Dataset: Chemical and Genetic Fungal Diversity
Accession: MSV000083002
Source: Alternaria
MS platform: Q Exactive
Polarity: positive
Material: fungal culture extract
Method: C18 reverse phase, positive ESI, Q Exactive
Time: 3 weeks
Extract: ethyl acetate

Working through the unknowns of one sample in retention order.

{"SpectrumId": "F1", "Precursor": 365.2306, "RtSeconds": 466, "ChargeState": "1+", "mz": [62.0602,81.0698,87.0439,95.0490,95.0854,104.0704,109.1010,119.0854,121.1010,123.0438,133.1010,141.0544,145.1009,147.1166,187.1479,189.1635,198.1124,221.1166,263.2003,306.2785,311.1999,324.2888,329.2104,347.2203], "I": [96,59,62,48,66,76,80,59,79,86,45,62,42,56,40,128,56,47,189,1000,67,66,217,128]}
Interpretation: C21H33O5+; most likely C21H32O5 as [M+H]+. No structure assigned. Some main peaks are unassigned, so the spectrum may be mixed.

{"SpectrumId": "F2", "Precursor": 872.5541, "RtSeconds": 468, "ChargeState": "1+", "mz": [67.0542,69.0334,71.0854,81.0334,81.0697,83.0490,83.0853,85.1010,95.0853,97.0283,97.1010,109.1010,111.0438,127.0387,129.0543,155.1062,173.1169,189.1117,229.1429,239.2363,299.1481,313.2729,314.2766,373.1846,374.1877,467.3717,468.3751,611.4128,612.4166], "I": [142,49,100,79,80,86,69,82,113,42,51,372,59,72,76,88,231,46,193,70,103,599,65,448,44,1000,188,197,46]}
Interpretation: Fragments with one fitting formula: 173.1169 C9H17O3+, 155.1062 C9H15O2+, 129.0543 C6H9O3+, 127.0387 C6H7O3+, 111.0438 C6H7O2+, 109.1010 C8H13+, 97.1010 C7H13+, 95.0853 C7H11+, 85.1010 C6H13+, 83.0853 C6H11+, 83.0490 C5H7O+, 81.0697 C6H9+, 81.0334 C5H5O+, 71.0854 C5H11+, 67.0542 C5H7+. Formula: undetermined. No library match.

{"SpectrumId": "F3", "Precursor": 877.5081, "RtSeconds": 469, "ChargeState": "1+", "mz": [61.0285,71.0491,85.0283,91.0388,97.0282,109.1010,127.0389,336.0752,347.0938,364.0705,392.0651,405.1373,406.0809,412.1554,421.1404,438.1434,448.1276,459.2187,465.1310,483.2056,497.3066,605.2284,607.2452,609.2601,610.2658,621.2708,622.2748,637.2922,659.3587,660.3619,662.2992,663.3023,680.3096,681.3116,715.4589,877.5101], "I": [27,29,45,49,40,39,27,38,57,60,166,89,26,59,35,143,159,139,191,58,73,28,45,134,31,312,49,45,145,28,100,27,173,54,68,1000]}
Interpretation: Fragments with one fitting formula: 127.0389 C6H7O3+, 109.1010 C8H13+, 97.0282 C5H5O2+, 91.0388 C3H7O3+, 85.0283 C4H5O2+, 71.0491 C4H7O+, 61.0285 C2H5O2+. Formula: undetermined. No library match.
